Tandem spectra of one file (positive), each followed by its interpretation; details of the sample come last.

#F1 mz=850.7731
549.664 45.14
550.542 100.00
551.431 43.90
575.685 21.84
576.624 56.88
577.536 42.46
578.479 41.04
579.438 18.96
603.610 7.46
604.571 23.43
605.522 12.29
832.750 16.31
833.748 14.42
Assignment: Ion formula probably C53H102NO6+. What was isolated is the M+2 isotope of that ion. Retention 1649 s.

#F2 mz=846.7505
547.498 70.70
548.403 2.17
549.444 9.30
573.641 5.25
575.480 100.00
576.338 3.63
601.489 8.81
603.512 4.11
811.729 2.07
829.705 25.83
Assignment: Ion formula C53H100NO6+; adduct and structure open. A better scan would help confirm this. Much of the strong signal is not assigned to this ion. Retention 1618 s.

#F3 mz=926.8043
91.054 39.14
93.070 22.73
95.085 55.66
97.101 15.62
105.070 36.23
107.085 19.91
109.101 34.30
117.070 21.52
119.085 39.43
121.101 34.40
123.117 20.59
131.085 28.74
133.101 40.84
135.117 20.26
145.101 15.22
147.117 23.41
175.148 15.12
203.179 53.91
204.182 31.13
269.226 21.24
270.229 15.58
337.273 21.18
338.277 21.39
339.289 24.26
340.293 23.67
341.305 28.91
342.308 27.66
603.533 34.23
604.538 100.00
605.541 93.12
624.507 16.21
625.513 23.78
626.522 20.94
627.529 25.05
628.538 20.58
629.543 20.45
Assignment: Ion formula probably C59H106NO6+. What was isolated is the M+2 isotope of that ion. Estimated probability 0.82. Retention 1650 s.

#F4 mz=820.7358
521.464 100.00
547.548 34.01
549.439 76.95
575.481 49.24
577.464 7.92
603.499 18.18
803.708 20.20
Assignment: Ion formula probably C51H98NO6+. Retention 1618 s.

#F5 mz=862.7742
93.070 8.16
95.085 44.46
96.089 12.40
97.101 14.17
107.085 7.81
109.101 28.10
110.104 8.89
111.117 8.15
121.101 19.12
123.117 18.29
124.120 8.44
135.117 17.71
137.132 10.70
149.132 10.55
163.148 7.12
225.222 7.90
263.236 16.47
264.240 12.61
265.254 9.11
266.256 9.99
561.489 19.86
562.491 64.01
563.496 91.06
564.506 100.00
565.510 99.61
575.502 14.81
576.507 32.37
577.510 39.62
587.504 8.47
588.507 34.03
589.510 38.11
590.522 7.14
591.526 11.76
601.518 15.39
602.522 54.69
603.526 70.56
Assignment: Ion formula probably C54H102NO6+. What was isolated is the M+2 isotope of that ion. Retention 1640 s.

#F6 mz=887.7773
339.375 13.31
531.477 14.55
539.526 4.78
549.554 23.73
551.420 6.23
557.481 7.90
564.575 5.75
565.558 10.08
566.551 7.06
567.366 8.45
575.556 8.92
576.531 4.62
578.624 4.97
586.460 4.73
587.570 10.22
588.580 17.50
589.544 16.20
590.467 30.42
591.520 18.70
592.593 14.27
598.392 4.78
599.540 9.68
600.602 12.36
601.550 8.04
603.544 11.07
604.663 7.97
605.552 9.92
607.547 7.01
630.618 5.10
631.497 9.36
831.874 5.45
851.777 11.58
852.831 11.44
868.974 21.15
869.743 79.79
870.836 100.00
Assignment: Ion formula probably C55H103N2O6+. Another ion of the same compound would help confirm this. Retention 1625 s.

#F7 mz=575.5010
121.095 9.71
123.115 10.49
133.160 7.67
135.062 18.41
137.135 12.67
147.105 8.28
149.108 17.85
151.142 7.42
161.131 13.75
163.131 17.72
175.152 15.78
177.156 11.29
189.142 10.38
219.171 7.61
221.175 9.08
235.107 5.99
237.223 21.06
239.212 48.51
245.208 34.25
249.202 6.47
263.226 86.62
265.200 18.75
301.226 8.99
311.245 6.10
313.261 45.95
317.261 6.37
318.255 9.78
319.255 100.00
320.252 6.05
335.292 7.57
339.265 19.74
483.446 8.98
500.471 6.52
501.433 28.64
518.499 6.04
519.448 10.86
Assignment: Ion formula probably C37H67O4+. A better scan would help confirm this. Much of the strong signal is not assigned to this ion. Retention 1629 s.

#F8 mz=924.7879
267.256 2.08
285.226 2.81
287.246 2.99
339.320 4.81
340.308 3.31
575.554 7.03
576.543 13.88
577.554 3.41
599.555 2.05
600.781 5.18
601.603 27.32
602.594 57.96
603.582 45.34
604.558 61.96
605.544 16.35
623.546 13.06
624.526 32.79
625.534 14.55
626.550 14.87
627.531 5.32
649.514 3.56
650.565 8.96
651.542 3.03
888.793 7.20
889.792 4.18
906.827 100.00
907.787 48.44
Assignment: Ion formula probably C59H104NO6+. What was isolated is the M+2 isotope of that ion. Retention 1624 s.

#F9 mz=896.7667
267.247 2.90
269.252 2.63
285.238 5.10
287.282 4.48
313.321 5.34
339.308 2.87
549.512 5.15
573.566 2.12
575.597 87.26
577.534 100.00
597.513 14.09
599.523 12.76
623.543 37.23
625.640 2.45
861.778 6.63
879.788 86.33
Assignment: Ion formula probably C57H102NO6+. Class: Glycerolipids. Estimated probability 0.79. Retention 1622 s.
Peak formulas, by exact mass: 599.523: C36H71O6+; 597.513: C39H67NO3+•; 577.534: C41H69O+

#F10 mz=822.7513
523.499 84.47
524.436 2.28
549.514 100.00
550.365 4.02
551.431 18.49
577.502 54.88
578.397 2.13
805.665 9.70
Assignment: Ion formula probably C51H100NO6+. A better scan would help confirm this. Retention 1649 s.

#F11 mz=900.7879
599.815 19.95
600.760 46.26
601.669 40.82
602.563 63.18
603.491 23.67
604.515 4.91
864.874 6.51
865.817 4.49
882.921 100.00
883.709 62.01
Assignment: Ion formula probably C57H104NO6+. What was isolated is the M+2 isotope of that ion. Retention 1627 s.

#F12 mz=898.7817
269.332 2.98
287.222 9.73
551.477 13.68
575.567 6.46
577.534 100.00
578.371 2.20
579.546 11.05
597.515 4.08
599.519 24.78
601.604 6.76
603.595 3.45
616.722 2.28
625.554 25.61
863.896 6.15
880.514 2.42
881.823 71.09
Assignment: Ion C57H104NO6+, likely [M+NH4]+ of C57H100O6; structure open. Estimated probability 0.73. Retention 1653 s.
Peak formulas, by exact mass: 625.554: C42H73O3+; 577.534: C41H69O+; 287.222: C16H31O4+

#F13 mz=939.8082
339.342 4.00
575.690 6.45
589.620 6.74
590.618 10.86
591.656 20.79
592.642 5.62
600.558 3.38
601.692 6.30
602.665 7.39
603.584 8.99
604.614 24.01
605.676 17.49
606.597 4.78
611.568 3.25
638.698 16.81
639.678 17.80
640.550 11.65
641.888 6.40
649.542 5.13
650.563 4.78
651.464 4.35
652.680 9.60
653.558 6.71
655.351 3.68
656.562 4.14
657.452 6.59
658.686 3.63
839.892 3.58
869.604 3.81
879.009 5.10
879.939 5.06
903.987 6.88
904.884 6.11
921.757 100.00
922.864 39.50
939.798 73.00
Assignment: Ion formula probably C59H107N2O6+. Another ion of the same compound would help confirm this. Retention 1629 s.

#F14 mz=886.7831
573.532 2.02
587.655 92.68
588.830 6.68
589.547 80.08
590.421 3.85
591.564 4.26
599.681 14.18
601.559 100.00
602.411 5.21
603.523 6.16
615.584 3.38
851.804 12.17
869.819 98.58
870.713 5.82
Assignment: Ion formula probably C56H104NO6+. Retention 1638 s.

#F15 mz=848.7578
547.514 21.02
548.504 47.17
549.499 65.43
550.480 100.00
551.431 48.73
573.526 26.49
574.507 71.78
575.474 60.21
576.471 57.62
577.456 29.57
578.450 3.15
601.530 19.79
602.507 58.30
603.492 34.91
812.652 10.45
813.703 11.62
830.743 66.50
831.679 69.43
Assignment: Ion formula probably C53H100NO6+. What was isolated is the M+2 isotope of that ion. Retention 1623 s.

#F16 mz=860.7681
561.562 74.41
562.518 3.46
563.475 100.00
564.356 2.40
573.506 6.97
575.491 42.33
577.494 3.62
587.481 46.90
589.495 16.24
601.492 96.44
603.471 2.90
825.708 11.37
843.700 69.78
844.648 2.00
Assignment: Ion formula C54H102NO6+; adduct and structure open. Much of the strong signal is not assigned to this ion. Retention 1637 s.

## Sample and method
Sample origin: Homo sapiens
Material: plasma
Extract: modified Folch chloroform/methanol
Method: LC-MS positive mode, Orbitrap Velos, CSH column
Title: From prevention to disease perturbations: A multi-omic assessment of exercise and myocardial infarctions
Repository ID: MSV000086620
